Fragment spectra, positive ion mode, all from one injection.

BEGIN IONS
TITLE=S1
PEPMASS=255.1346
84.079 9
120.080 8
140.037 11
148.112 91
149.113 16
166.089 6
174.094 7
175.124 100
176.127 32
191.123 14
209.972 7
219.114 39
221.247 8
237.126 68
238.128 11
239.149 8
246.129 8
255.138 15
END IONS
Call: Likely pyrraline, NC(CCCCn1c(C=O)ccc1CO)C(=O)O (C12H18N2O4, [M+H]+). This scan alone may not settle the call. (p = 0.74). tR 72 s.
Annotated peaks: 219.114 C12H15N2O2+; 175.124 C11H15N2+; 148.112 C10H14N+; 120.080 C8H10N+
Structure candidates for C12H18N2O4 [M+H]+, most likely first: 74% pyrraline, NC(CCCCn1c(C=O)ccc1CO)C(=O)O; 26% something else

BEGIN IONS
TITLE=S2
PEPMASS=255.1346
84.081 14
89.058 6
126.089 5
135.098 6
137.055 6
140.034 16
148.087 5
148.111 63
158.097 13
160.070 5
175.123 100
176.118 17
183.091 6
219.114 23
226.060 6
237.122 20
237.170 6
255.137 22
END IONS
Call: Likely pyrraline, NC(CCCCn1c(C=O)ccc1CO)C(=O)O (C12H18N2O4, [M+H]+). Class: Carboxylic acids and derivatives. (p = 0.79). tR 72 s.
Annotated peaks: 255.137 precursor; 219.114 C12H15N2O2+; 183.091 C12H11N2+; 175.123 C11H15N2+; 158.097 C11H12N+; 148.111 C10H14N+; 140.034 C6H6NO3+; 137.055 C3H9N2O4+; 84.081 C5H10N+
Structure candidates for C12H18N2O4 [M+H]+, most likely first: 79% pyrraline, NC(CCCCn1c(C=O)ccc1CO)C(=O)O; 21% something else

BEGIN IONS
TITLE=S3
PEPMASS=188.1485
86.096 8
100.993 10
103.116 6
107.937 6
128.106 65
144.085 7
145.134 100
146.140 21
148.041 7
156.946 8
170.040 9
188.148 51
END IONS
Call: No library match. No formula scored well. tR 77 s.

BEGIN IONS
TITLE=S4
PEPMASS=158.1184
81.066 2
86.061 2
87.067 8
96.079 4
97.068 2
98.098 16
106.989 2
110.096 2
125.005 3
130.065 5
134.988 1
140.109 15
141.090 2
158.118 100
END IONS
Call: Composition C8H16NO2+; not identified further. This scan alone may not settle the call. tR 78 s.

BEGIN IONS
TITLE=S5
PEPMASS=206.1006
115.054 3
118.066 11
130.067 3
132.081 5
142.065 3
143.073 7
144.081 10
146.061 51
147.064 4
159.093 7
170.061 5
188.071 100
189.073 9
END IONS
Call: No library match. No formula scored well. Low-mass fragments fit 144.081 C10H10N+, 132.081 C9H10N+, 118.066 C8H8N+. tR 83 s.

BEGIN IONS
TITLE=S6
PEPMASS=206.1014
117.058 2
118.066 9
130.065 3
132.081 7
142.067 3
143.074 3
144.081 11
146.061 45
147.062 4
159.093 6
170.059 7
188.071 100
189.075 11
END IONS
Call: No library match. No formula scored well. Low-mass fragments fit 144.081 C10H10N+, 132.081 C9H10N+, 118.066 C8H8N+. tR 84 s.

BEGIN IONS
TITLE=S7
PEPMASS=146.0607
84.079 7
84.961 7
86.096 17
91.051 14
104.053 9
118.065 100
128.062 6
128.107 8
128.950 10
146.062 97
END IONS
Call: Composition C9H8NO+; not identified further. This scan alone may not settle the call. (p = 0.97). tR 84 s.
Annotated peaks: 146.062 precursor; 118.065 C8H8N+

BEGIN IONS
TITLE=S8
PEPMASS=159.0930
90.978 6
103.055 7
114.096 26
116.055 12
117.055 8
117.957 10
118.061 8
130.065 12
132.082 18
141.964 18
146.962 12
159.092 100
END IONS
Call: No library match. No formula scored well. Mass differences fit HCN to 132.082. Low-mass fragments fit 132.082 C9H10N+, 130.065 C9H8N+, 103.055 C8H7+. Possible markers: 130.065 (indole methylene). tR 85 s.

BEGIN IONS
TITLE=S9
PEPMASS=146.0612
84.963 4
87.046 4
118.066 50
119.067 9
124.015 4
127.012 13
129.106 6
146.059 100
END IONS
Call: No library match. No formula scored well. Mass differences fit CO to 118.066. Low-mass fragments fit 118.066 C8H8N+. tR 88 s.

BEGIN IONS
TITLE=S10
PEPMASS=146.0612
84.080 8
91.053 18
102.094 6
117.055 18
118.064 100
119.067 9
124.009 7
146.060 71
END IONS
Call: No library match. No formula scored well. Low-mass fragments fit 84.080 C5H10N+. tR 89 s.

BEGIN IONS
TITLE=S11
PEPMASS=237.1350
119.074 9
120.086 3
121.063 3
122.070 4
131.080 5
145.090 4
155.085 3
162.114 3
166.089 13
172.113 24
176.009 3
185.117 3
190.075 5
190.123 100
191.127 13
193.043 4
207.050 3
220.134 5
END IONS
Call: Ion formula probably C11H17N4O2+. This ion alone may not settle the call. Much of the strong signal is not assigned to this ion. tR 89 s.

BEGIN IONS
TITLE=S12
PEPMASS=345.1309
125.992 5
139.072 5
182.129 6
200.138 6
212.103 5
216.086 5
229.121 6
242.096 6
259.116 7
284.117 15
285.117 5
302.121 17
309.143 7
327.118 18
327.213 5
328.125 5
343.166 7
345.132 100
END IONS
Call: Ion formula probably C17H22NaO6+. tR 92 s.

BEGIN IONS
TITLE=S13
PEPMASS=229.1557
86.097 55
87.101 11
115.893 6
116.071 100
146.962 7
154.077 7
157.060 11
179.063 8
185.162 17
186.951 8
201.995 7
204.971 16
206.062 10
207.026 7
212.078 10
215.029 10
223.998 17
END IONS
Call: Tentatively H-Ile-Pro-OH, CCC(C)C(N)C(=O)N1CCCC1C(=O)O or a related isomer (C11H20N2O3, [M+H]+). Class: Carboxylic acids and derivatives. (p = 0.51). tR 92 s.
Annotated peaks: 116.071 C5H10NO2+; 86.097 C5H12N+
Structure candidates for C11H20N2O3 [M+H]+, most likely first: 20% H-Ile-Pro-OH, CCC(C)C(N)C(=O)N1CCCC1C(=O)O; 10% Leucylproline, CC(C)CC(N)C(=O)N1CCCC1C(=O)O; 70% something else

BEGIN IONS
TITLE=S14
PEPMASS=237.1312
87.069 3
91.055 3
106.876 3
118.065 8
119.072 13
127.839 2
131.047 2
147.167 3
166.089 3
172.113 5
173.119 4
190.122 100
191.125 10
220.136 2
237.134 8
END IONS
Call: Ion C13H18NO3+, likely [M+H]+ of C13H17NO3; structure open. The selected precursor is its M+1 isotope peak. (p = 0.80). tR 95 s.

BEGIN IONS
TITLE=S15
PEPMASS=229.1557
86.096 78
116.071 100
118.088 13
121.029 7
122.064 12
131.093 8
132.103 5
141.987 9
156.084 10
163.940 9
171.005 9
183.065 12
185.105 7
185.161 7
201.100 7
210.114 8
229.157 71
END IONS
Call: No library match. Candidate ion formulas, none certain: C11H21N2O3+ (score 0.18, explains 44%). Low-mass fragments fit 132.103 C6H14NO2+, 116.071 C5H10NO2+, 86.096 C5H12N+. Possible markers: 86.096 (leucine or isoleucine immonium). tR 96 s.

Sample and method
Organism: Homo sapiens
Mass spectrometer: maXis impact HD
Run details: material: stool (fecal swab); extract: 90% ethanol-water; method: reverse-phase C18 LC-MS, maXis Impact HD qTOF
Dataset: American Gut Phase 1 - Metabolomics
